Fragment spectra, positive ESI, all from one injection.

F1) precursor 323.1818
very strong, > 70 %: 60.0557
strong, 30–70 %: 127.0866 [C6H11N2O+]
medium, 10–30 %: 58.0653 [C3H8N+],264.1338 [C13H18N3O3+ (loss of CH5N3)],84.0806 [C5H10N+],70.0650 [C4H8N+]
weak, ≤ 10 %: 305.1120,146.0605 [C9H8NO+],238.1548 [C12H20N3O2+ (loss of C2H3N3O)]
Best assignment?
Tentative composition C14H23N6O3+. RT = 1.3 min

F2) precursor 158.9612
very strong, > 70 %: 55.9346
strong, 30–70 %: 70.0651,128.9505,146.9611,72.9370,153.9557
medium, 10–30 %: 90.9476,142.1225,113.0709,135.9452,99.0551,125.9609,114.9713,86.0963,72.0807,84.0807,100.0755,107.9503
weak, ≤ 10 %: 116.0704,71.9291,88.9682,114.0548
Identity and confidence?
Reads as inorganic or metal-containing ion. RT = 1.3 min

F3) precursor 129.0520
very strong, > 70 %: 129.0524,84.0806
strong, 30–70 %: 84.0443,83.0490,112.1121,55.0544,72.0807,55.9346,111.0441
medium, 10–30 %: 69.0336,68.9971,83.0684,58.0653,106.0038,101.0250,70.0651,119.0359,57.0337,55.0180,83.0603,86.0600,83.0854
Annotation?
Low-mass fragments fit 84.0443 C4H6NO+, 83.0603 C4H7N2+, 57.0337 C3H5O+, 55.0180 C3H3O+. Possible markers: 84.0443 (glutamate or glutamine fragment). RT = 1.1 min

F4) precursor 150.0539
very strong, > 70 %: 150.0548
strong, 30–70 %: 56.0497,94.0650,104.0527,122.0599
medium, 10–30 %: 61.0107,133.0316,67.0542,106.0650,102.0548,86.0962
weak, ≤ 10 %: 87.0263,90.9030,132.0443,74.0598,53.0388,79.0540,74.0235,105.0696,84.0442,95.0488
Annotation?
Composition C8H8NO2+; not identified further. RT = 1.2 min

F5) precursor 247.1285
very strong, > 70 %: 86.0963 [C5H12N+]
strong, 30–70 %: 72.0807 [C4H10N+]
medium, 10–30 %: 84.0443 [C4H6NO+],183.1127 [C9H15N2O2+ (loss of CH2O2 + H2O)],229.1180 [C10H17N2O4+ (loss of H2O)],84.0807 [C5H10N+]
weak, ≤ 10 %: 118.0861 [C5H12NO2+],247.1290 [C10H19N2O5+ precursor],70.0650 [C4H8N+],98.9841,83.0602 [C4H7N2+],201.1230 [C9H17N2O3+ (loss of CH2O2)],228.1341,148.0603 [C5H10NO4+ (loss of C5H9NO)],55.0544 [C4H7+],82.0651 [C5H8N+],211.1076 [C10H15N2O3+ (loss of 2 H2O)],69.0698 [C5H9+],130.0861 [C6H12NO2+]
Annotation?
Ion C10H19N2O5+, likely [M+H]+ of C10H18N2O5; structure open. Likely class: Carboxylic acids and derivatives. RT = 1.2 min.
Possible structures for C10H18N2O5 [M+H]+ (probability): Ile-Asp, CCC(C)C(N)C(=O)NC(CC(=O)O)C(=O)O, p=13% | Leu-Asp, CC(C)CC(N)C(=O)NC(CC(=O)O)C(=O)O, p=11% | Asp-Ile, CCC(C)C(NC(=O)C(N)CC(=O)O)C(=O)O, p=7% | not listed, p=69%

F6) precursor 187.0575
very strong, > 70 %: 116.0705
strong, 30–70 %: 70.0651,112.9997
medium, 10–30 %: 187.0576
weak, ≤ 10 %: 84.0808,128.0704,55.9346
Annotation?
Unassigned. RT = 1.1 min

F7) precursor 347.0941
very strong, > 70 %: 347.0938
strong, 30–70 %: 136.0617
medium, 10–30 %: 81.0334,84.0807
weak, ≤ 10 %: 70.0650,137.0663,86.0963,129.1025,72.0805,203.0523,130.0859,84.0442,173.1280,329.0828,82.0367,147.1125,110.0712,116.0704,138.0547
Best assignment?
Low-mass fragments fit 136.0617 C5H6N5+, 130.0859 C6H12NO2+, 129.1025 C6H13N2O+, 110.0712 C5H8N3+, 86.0963 C5H12N+, 84.0807 C5H10N+, 84.0442 C4H6NO+, 81.0334 C5H5O+, 72.0805 C4H10N+, 70.0650 C4H8N+. Possible markers: 136.0617 (protonated adenine), 84.0807 (lysine or pipecolate immonium), 70.0650 (proline immonium). Candidate ion formulas, none certain: C10H15N6O8+, score 0.26. RT = 1.1 min

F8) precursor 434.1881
very strong, > 70 %: 434.1881 [C17H32N5O4S2+ precursor]
medium, 10–30 %: 127.0864 [C6H11N2O+],169.0969 [C8H13N2O2+],72.0807 [C4H10N+],201.0688
weak, ≤ 10 %: 112.0392 [C5H6NO2+],70.0651 [C4H8N+],112.1119 [C7H14N+],84.0806 [C5H10N+],159.0584 [C6H11N2OS+],323.1558 [C12H27N4O2S2+],107.9935 [C2H6NS2+],151.0864 [C8H11N2O+],240.1707 [C12H22N3O2+],416.1790 [C17H30N5O3S2+ (loss of H2O)],58.0652 [C3H8N+],272.1424 [C12H22N3O2S+],392.1762 [C15H30N5O3S2+ (loss of C2H2O)],306.1294 [C12H24N3O2S2+],235.0561 [C8H15N2O2S2+],99.0550 [C4H7N2O+],74.0057 [C2H4NS+]
Identity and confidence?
Ion C17H32N5O4S2+, likely [M+H]+ of C17H31N5O4S2; structure open. Likely class: Carboxylic acids and derivatives. RT = 1.4 min

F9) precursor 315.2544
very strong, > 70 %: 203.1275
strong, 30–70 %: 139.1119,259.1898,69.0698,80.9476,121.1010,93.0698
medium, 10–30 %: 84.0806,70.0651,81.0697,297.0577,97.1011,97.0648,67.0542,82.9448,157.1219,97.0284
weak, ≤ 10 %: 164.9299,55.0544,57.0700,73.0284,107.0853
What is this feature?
Low-mass fragments fit 157.1219 C9H17O2+, 139.1119 C9H15O+, 107.0853 C8H11+, 97.1011 C7H13+, 97.0648 C6H9O+, 97.0284 C5H5O2+, 93.0698 C7H9+, 84.0806 C5H10N+, 81.0697 C6H9+, 73.0284 C3H5O2+, 70.0651 C4H8N+, 69.0698 C5H9+, 67.0542 C5H7+, 57.0700 C4H9+, 55.0544 C4H7+. Possible markers: 84.0806 (lysine or pipecolate immonium), 70.0651 (proline immonium). RT = 1.1 min

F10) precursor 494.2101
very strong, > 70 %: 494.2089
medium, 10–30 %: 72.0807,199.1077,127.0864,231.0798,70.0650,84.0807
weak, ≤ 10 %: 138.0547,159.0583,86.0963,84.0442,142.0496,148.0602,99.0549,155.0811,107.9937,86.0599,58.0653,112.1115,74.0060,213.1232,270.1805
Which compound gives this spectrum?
Low-mass fragments fit 155.0811 C7H11N2O2+, 142.0496 C6H8NO3+, 138.0547 C7H8NO2+, 127.0864 C6H11N2O+, 112.1115 C7H14N+, 99.0549 C4H7N2O+, 86.0963 C5H12N+, 86.0599 C4H8NO+, 84.0807 C5H10N+, 84.0442 C4H6NO+, 72.0807 C4H10N+, 70.0650 C4H8N+, 58.0653 C3H8N+. Possible markers: 86.0963 (leucine or isoleucine immonium), 84.0807 (lysine or pipecolate immonium), 84.0442 (glutamate or glutamine fragment). Candidate ion formulas, none certain: C27H32N3O4S+, score 0.50. RT = 1.3 min

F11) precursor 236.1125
very strong, > 70 %: 126.0548 [C6H8NO2+],84.0443 [C4H6NO+]
strong, 30–70 %: 144.0654 [C6H10NO3+ (loss of C3H8O3)],138.0548 [C7H8NO2+ (loss of C2H10O4)],204.0865 [C8H14NO5+ (loss of CH4O)]
medium, 10–30 %: 186.0759 [C8H12NO4+ (loss of CH6O2)],96.0442 [C5H6NO+],98.0599 [C5H8NO+],60.0445 [C2H6NO+],190.1436
weak, ≤ 10 %: 97.0283 [C5H5O2+],168.0656 [C8H10NO3+ (loss of CH8O3)],70.0650 [C4H8N+],108.0442 [C6H6NO+],81.0334 [C5H5O+],86.0963 [C5H12N+],69.0334 [C4H5O+],80.0494 [C5H6N+],109.0282 [C6H5O2+],127.0387 [C6H7O3+],122.0598 [C7H8NO+]
Which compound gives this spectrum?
Likely Methyl 2-acetamido-2-deoxy-glucopyranoside, COC1OC(CO)C(O)C(O)C1NC(C)=O or a close isomer (C9H17NO6, [M+H]+). Likely class: Organooxygen compounds. RT = 1.1 min.
Possible structures for C9H17NO6 [M+H]+ (probability): Methyl 2-acetamido-2-deoxy-glucopyranoside, COC1OC(CO)C(O)C(O)C1NC(C)=O, p=29% | COC1OC(CO)C(O)C(NC(C)=O)C1O, p=4% | COC1OC(C(O)CO)C(O)C1NC(C)=O, p=3% | not listed, p=64%

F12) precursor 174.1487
very strong, > 70 %: 174.1487 [C9H20NO2+ precursor]
strong, 30–70 %: 60.0809 [C3H10N+]
medium, 10–30 %: 58.0653 [C3H8N+],128.0704,59.0731,69.0698 [C5H9+]
weak, ≤ 10 %: 156.0656,128.1068 [C7H14NO+ (loss of C2H6O)],114.0549,82.0651 [C5H8N+ (loss of C4H12O2)],70.0650 [C4H8N+],146.0595,100.0755 [C5H10NO+ (loss of C4H10O)],73.0647 [C4H9O+],84.0441 [C4H6NO+ (loss of C5H14O)],86.0598 [C4H8NO+ (loss of C5H12O)],97.0648 [C6H9O+ (loss of C3H11NO)],110.0965 [C7H12N+ (loss of C2H8O2)]
What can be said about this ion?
Ion C9H20NO2+, likely [M+H]+ of C9H19NO2; structure open. Likely class: Carboxylic acids and derivatives. RT = 1.4 min.
Possible structures for C9H19NO2 [M+H]+ (probability): 3-methyl-2-(trimethylammonio)pentanoate, CCC(C)C(C(=O)[O-])[N+](C)(C)C, p=17% | [(1S)-1-carboxy-3-methylbutyl]-trimethylazanium, CC(C)CC(C(=O)[O-])[N+](C)(C)C, p=11% | not listed, p=72%

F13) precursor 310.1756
very strong, > 70 %: 70.0651 [C4H8N+]
strong, 30–70 %: 213.1232 [C10H17N2O3+ (loss of C5H7NO)]
medium, 10–30 %: 310.1758 [C15H24N3O4+ precursor],116.0705 [C5H10NO2+],98.0600 [C5H8NO+]
weak, ≤ 10 %: 126.0547 [C6H8NO2+],195.1125 [C10H15N2O2+],84.0808 [C5H10N+],121.0282 [C7H5O2+]
Identity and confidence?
Likely Pro-Pro-Pro, O=C(O)C1CCCN1C(=O)C1CCCN1C(=O)C1CCCN1 or a close isomer (C15H23N3O4, [M+H]+). Likely class: Polypeptides. RT = 1.4 min.
Possible structures for C15H23N3O4 [M+H]+ (probability): Pro-Pro-Pro, O=C(O)C1CCCN1C(=O)C1CCCN1C(=O)C1CCCN1, p=78% | not listed, p=22%

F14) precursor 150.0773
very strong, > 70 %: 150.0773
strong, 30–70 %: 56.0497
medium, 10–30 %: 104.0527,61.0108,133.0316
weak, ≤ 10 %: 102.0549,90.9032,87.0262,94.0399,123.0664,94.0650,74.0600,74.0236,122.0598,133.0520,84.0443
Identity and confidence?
[M+H]+ of C6H7N5, probably CNc1ncnc2nc[nH]c12. RT = 1.1 min

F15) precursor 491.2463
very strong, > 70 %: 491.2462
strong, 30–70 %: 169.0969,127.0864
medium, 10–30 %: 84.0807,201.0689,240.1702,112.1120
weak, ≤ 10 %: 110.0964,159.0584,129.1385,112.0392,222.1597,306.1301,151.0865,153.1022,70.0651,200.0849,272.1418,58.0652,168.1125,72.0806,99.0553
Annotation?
Low-mass fragments fit 169.0969 C8H13N2O2+, 168.1125 C8H14N3O+, 153.1022 C8H13N2O+, 151.0865 C8H11N2O+, 129.1385 C7H17N2+, 127.0864 C6H11N2O+, 112.1120 C7H14N+, 112.0392 C5H6NO2+, 110.0964 C7H12N+, 99.0553 C4H7N2O+, 84.0807 C5H10N+, 72.0806 C4H10N+, 70.0651 C4H8N+, 58.0652 C3H8N+. Possible markers: 84.0807 (lysine or pipecolate immonium). Candidate ion formulas, none certain: C28H35N4O2S+, score 0.10. RT = 1.1 min

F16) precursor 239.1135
very strong, > 70 %: 239.1139 [C10H15N4O3+ precursor]
strong, 30–70 %: 179.0561 [C7H7N4O2+ (loss of C3H8O)],224.0900 [C9H12N4O3+•]
medium, 10–30 %: 136.0756 [C8H10NO+]
weak, ≤ 10 %: 182.0810 [C9H12NO3+ (loss of CH3N3)],165.0545,193.0968,123.0553 [C6H7N2O+],124.0590,84.0807 [C5H10N+],119.0492 [C8H7O+],81.0447 [C4H5N2+],123.0441 [C7H7O2+],72.0442 [C3H6NO+],194.0796
What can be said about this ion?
Ion C10H15N4O3+, likely [M+H]+ of C10H14N4O3; structure open. RT = 1.2 min.
Possible structures for C10H14N4O3 [M+H]+ (probability): CC1=Nc2c([nH]c(=O)[nH]c2=O)N(CCO)C1C, p=10% | not listed, p=90%

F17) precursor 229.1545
very strong, > 70 %: 229.1543 [C11H21N2O3+ precursor]
strong, 30–70 %: 70.0651 [C4H8N+]
medium, 10–30 %: 142.0861 [C7H12NO2+ (loss of C4H9NO)],72.0807 [C4H10N+],84.0443 [C4H6NO+],183.1127 [C9H15N2O2+ (loss of C2H6O)]
weak, ≤ 10 %: 82.0650 [C5H8N+],114.0661,58.0653 [C3H8N+],60.0809 [C3H10N+],211.1074,124.0756 [C7H10NO+],97.0284 [C5H5O2+],110.0601 [C6H8NO+],118.0863 [C5H12NO2+],69.0335 [C4H5O+],114.0549 [C5H8NO2+],169.0968 [C8H13N2O2+ (loss of C3H8O)],84.0808 [C5H10N+],170.0813 [C8H12NO3+ (loss of C3H9N)],100.0755 [C5H10NO+],83.0602 [C4H7N2+]
Best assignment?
Composition C11H21N2O3+; not identified further. This scan alone may not settle the call. RT = 1.2 min

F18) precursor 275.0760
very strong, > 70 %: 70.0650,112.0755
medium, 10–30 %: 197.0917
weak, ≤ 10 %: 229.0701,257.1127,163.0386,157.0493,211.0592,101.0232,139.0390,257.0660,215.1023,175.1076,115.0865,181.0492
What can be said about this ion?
Low-mass fragments fit 139.0390 C7H7O3+, 112.0755 C6H10NO+, 101.0232 C4H5O3+, 70.0650 C4H8N+. Possible markers: 70.0650 (proline immonium). Candidate ion formulas, none certain: C12H11N4O4+, score 0.08. RT = 1.3 min

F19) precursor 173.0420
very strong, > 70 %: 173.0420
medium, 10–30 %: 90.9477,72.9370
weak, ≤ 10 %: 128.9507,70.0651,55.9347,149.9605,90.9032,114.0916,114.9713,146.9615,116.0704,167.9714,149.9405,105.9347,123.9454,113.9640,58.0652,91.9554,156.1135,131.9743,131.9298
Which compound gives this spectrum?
Not annotated. RT = 1.1 min

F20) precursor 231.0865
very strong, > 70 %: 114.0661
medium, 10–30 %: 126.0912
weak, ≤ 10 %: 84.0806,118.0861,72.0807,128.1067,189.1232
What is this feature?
Low-mass fragments fit 126.0912 C7H12NO+, 114.0661 C4H8N3O+, 84.0806 C5H10N+, 72.0807 C4H10N+. RT = 1.5 min

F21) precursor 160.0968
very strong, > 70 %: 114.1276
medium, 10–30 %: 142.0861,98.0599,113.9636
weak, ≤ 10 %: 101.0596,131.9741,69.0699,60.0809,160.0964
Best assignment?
Ion C7H14NO3+, likely [M+H]+ of C7H13NO3; structure open. Some main peaks are unassigned, so the spectrum may be mixed. RT = 1.4 min

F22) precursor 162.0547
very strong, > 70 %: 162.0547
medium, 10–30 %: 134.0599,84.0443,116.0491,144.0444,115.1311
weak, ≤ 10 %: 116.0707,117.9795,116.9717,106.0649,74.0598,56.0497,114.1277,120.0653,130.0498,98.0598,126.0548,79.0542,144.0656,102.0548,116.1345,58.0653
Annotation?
Ion C9H8NO2+, likely [M+H]+ of C9H7NO2; structure open. RT = 1.3 min

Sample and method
Source: Mus musculus
Mass spectrometer: Q Exactive
Preparation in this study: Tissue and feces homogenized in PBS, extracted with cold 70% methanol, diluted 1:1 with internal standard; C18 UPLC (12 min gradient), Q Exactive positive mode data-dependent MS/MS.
Genotype: wild type
Extract: 70% methanol
Material: feces
Project: BAAT knockout mouse metabolome
Accession: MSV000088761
